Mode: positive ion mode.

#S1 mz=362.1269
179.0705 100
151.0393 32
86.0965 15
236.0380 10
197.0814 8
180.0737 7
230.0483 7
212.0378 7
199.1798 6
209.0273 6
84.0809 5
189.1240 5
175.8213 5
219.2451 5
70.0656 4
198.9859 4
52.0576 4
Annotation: Fragments with one fitting formula: 86.0965 C5H12N+, 84.0809 C5H10N+. Commonly read as 86.0965 (leucine or isoleucine immonium), though other structures fit. Elutes at 124 s.

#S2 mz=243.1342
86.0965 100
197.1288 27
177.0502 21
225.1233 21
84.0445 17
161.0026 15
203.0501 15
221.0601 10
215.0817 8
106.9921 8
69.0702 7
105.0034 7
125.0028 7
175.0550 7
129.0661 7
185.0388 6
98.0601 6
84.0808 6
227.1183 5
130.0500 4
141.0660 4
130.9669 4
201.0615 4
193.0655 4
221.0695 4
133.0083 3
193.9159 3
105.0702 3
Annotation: Likely formula C11H18N2O4 ([M+H]+, ion C11H19N2O4+). Elutes at 128 s.
Annotated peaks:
69.0702 C5H9+
84.0445 C4H6NO+
84.0808 C5H10N+
86.0965 C5H12N+
98.0601 C5H8NO+
129.0661 C5H9N2O2+
130.0500 C5H8NO3+
141.0660 C6H9N2O2+
197.1288 C10H17N2O2+ (CH2O2 lost)
225.1233 C11H17N2O3+ (H2O lost)

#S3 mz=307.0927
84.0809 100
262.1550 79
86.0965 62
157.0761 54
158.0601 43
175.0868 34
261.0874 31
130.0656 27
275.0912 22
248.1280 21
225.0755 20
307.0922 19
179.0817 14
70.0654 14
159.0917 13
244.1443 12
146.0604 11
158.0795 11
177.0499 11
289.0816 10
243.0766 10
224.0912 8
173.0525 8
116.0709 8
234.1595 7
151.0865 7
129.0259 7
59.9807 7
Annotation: Tentative composition C14H15N2O6+. Elutes at 133 s.
Annotated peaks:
70.0654 C4H8N+
84.0809 C5H10N+
116.0709 C5H10NO2+
130.0656 C9H8N+
146.0604 C9H8NO+
151.0865 C8H11N2O+
157.0761 C10H9N2+
158.0601 C10H8NO+
159.0917 C10H11N2+
175.0868 C10H11N2O+
177.0499 C5H9N2O5+
179.0817 C9H11N2O2+
224.0912 C11H14NO4+ (C3HNO2 lost)
225.0755 C11H13O5+ (C3H2N2O lost)
243.0766 C13H11N2O3+ (CH2O2 + H2O lost)
261.0874 C13H13N2O4+ (CH2O2 lost)
289.0816 C14H13N2O5+ (H2O lost)
307.0922 C14H15N2O6+ (precursor)
Possible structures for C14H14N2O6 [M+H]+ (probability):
O=C(O)C(Cc1c[nH]c2ccccc12)NC(=O)C(O)C(=O)O (in silico): 0.12
none of these: 0.88

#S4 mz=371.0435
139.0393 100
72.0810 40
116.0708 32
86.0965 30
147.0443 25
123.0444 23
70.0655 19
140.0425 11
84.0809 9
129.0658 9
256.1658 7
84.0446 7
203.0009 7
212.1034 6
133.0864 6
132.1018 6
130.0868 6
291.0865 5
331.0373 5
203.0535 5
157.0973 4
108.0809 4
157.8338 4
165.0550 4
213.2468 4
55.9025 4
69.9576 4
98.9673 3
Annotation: Fragments with one fitting formula: 139.0393 C7H7O3+, 133.0864 C6H13O3+, 132.1018 C6H14NO2+, 130.0868 C6H12NO2+, 129.0658 C5H9N2O2+, 123.0444 C7H7O2+, 116.0708 C5H10NO2+, 86.0965 C5H12N+, 84.0809 C5H10N+, 84.0446 C4H6NO+, 72.0810 C4H10N+, 70.0655 C4H8N+. Commonly read as 86.0965 (leucine or isoleucine immonium), 70.0655 (proline immonium), though other structures fit. Elutes at 133 s.

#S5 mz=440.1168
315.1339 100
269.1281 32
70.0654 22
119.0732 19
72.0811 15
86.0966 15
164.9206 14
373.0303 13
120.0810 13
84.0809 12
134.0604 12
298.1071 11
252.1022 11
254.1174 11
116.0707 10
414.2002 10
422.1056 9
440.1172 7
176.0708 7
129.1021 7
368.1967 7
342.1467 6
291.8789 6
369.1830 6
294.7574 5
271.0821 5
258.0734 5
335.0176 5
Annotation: The ion is C17H23NNaO11+. This ion alone may not settle the call. Elutes at 139 s.

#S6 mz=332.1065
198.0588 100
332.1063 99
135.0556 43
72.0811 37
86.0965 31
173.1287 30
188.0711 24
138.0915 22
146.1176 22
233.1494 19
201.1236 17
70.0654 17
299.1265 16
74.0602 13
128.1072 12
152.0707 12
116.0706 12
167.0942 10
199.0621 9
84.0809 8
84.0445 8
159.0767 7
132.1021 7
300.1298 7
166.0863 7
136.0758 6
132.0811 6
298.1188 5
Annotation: Likely formula C16H17N3O3S ([M+H]+, ion C16H18N3O3S+). A better scan would help confirm this. Elutes at 140 s.
Annotated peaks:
70.0654 C4H8N+
72.0811 C4H10N+
74.0602 C3H8NO+
84.0445 C4H6NO+
84.0809 C5H10N+
86.0965 C5H12N+
116.0706 C5H10NO2+
132.0811 C9H10N+
135.0556 C7H7N2O+
136.0758 C8H10NO+
138.0915 C8H12NO+
152.0707 C8H10NO2+
159.0767 C6H11N2O3+
166.0863 C9H12NO2+
167.0942 C9H13NO2+•
188.0711 C11H10NO2+
198.0588 C9H12NO2S+
298.1188 C16H16N3O3+ (H2S lost)
299.1265 C16H17N3O3+•
332.1063 C16H18N3O3S+ (precursor)
Possible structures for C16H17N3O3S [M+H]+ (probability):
COc1ccc2nc(SCc3[nH]cc(C)c(=O)c3CO)[nH]c2c1 (in silico): 0.13
COc1ccc2nc(S(=O)Cc3[nH]cc(C)c(=O)c3C)[nH]c2c1: 0.04
none of these: 0.83

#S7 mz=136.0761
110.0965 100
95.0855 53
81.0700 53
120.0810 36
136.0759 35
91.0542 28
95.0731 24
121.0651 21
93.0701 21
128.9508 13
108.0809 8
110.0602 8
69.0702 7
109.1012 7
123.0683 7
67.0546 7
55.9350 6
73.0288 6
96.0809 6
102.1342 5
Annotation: The ion is C8H10NO+. A better scan would help confirm this. Elutes at 164 s.

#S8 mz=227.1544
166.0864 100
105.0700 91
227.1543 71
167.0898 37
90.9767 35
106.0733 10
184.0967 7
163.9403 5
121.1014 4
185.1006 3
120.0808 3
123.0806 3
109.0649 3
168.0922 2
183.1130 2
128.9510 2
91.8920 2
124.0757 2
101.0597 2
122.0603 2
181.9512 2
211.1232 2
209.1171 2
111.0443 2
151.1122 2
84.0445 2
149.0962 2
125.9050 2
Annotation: Tentative composition C15H19N2+. This spectrum alone may not be enough to confirm it. Some main peaks are unassigned, so the spectrum may be mixed. Elutes at 165 s.

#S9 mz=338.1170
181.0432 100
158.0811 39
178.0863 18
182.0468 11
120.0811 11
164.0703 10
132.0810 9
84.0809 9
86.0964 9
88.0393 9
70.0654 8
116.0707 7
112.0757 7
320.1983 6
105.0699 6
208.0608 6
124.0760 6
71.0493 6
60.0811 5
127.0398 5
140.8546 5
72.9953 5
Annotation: Formula candidates: C15H20N3O4S+ (88% of fragment height). Top candidate: [M+H]+ of C15H19N3O4S. Assuming C15H20N3O4S+: fragment formulas: 208.0608 C10H10NO4+, 181.0432 C8H9N2OS+, 178.0863 C10H12NO2+, 164.0703 C9H10NO2+, 158.0811 C7H12NO3+, 132.0810 C9H10N+, 127.0398 C6H7O3+, 124.0760 C7H10NO+, 120.0811 C8H10N+, 116.0707 C5H10NO2+, 112.0757 C6H10NO+, 105.0699 C8H9+, 88.0393 C3H6NO2+, 86.0964 C5H12N+, 84.0809 C5H10N+, 71.0493 C4H7O+, 70.0654 C4H8N+, 60.0811 C3H10N+. Elutes at 168 s.

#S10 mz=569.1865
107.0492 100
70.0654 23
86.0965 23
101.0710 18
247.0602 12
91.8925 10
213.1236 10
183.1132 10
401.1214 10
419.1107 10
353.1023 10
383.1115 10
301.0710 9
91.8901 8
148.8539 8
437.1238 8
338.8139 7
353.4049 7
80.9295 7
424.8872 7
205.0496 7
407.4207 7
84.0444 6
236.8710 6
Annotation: Fragments with one fitting formula: 107.0492 C7H7O+, 101.0710 C4H9N2O+, 86.0965 C5H12N+, 84.0444 C4H6NO+, 70.0654 C4H8N+. Commonly read as 86.0965 (leucine or isoleucine immonium), 70.0654 (proline immonium), though other structures fit. Elutes at 182 s.

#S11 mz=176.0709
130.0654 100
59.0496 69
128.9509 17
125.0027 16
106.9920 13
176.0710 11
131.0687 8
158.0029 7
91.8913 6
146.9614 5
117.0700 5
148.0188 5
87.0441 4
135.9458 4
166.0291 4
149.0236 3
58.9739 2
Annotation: Likely Indole-3-acetic acid, O=C(O)Cc1c[nH]c2ccccc12 (C10H9NO2, [M+H]+). Elutes at 188 s.

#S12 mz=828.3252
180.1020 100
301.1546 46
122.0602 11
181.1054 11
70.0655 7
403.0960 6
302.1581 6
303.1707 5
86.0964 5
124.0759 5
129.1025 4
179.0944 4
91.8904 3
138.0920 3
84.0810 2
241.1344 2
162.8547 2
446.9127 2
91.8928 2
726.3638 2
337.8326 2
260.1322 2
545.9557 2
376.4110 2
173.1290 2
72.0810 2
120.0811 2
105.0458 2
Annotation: Fragments with one fitting formula: 122.0602 C7H8NO+, 86.0964 C5H12N+, 70.0655 C4H8N+. Elutes at 206 s.

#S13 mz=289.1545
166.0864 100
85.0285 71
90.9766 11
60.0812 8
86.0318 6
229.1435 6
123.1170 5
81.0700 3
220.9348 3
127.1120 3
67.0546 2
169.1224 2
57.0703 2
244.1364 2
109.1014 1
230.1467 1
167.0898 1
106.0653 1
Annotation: Formula candidates: C16H21N2O3+ (71% of fragment height). Top candidate: [M+H]+ of C16H20N2O3. Assuming C16H21N2O3+: main product ions: 166.0864 C9H12NO2+, 123.1170 C9H15+, 85.0285 C4H5O2+, 60.0812 C3H10N+. Elutes at 208 s.

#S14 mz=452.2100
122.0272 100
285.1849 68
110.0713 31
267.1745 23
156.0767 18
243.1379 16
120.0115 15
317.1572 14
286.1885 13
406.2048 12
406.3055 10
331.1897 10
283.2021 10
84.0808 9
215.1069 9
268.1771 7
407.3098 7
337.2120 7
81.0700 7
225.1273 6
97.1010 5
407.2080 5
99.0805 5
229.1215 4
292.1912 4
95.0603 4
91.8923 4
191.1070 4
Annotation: Likely formula C23H33NO6S ([M+H]+, ion C23H34NO6S+). Elutes at 216 s.
Annotated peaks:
81.0700 C6H9+
84.0808 C5H10N+
97.1010 C7H13+
99.0805 C6H11O+
120.0115 C3H6NO2S+
122.0272 C3H8NO2S+
191.1070 C12H15O2+
215.1069 C14H15O2+
225.1273 C16H17O+
243.1379 C16H19O2+
267.1745 C19H23O+
285.1849 C19H25O2+
292.1912 C17H26NO3+
317.1572 C19H25O2S+
331.1897 C20H27O4+
406.2048 C22H32NO4S+ (CH2O2 lost)

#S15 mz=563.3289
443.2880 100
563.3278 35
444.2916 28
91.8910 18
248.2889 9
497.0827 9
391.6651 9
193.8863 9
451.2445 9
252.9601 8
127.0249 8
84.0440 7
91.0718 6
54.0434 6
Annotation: Likely formula C28H48N2O8 ([M+Na]+, ion C28H48N2NaO8+). A better scan would help confirm this. Elutes at 229 s.
Annotated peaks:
84.0440 C4H6NO+
443.2880 C24H40N2NaO4+
563.3278 C28H48N2NaO8+ (precursor)

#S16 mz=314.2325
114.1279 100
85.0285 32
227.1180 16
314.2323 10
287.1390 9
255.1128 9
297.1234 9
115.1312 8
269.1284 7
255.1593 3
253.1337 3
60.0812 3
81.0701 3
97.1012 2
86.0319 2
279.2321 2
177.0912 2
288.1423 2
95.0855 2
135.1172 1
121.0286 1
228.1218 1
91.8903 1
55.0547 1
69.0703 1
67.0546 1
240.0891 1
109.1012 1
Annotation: Tentative composition C17H32NO4+. Elutes at 230 s.
Annotated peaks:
85.0285 C4H5O2+
114.1279 C7H16N+
314.2323 C17H32NO4+ (precursor)

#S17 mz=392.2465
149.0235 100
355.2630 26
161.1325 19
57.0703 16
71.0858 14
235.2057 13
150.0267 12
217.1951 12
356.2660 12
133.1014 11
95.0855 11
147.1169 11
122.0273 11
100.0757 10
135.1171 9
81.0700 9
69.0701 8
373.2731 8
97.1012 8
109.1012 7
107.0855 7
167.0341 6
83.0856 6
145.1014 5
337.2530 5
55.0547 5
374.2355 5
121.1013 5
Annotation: Formula candidates: C19H38NO5S+ (80% of fragment height). Top candidate: [M+H]+ of C19H37NO5S. Assuming C19H38NO5S+: assigned ions: 374.2355 C19H36NO4S+, 235.2057 C16H27O+, 217.1951 C16H25+, 167.0341 C8H7O4+, 161.1325 C12H17+, 149.0235 C8H5O3+, 147.1169 C11H15+, 145.1014 C11H13+, 135.1171 C10H15+, 133.1014 C10H13+, 122.0273 C3H8NO2S+, 121.1013 C9H13+, 109.1012 C8H13+, 107.0855 C8H11+, 100.0757 C5H10NO+, 97.1012 C7H13+, 95.0855 C7H11+, 83.0856 C6H11+, 81.0700 C6H9+, 71.0858 C5H11+, 69.0701 C5H9+, 57.0703 C4H9+, 55.0547 C4H7+. Elutes at 237 s.

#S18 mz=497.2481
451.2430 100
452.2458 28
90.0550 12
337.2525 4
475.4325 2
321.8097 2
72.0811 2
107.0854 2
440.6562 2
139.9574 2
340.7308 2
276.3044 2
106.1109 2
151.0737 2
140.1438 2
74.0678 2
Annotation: Mass differences fit CH2O2 to 451.2430. Fragments with one fitting formula: 90.0550 C3H8NO2+. Elutes at 243 s.

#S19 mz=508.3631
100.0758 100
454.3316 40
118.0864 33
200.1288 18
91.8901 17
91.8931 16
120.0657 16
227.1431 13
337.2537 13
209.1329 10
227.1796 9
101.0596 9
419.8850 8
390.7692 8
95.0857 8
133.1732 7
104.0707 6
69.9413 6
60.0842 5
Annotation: Likely formula C29H49NO6 ([M+H]+, ion C29H50NO6+). Class: Steroids and steroid derivatives. Elutes at 243 s.
Annotated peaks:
95.0857 C7H11+
100.0758 C5H10NO+
101.0596 C5H9O2+
104.0707 C4H10NO2+
118.0864 C5H12NO2+
120.0657 C4H10NO3+
200.1288 C10H18NO3+
209.1329 C16H17+
227.1431 C16H19O+
227.1796 C17H23+
454.3316 C29H44NO3+ (3 H2O lost)

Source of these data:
Source: Homo sapiens
Acquired on: Q Exactive
Preparation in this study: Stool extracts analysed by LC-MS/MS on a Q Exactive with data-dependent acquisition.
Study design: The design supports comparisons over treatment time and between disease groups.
This injection: material: feces; clinical group: Crohn's disease; time: week 14
Study: Untargeted Metabolomics Samples UCSD
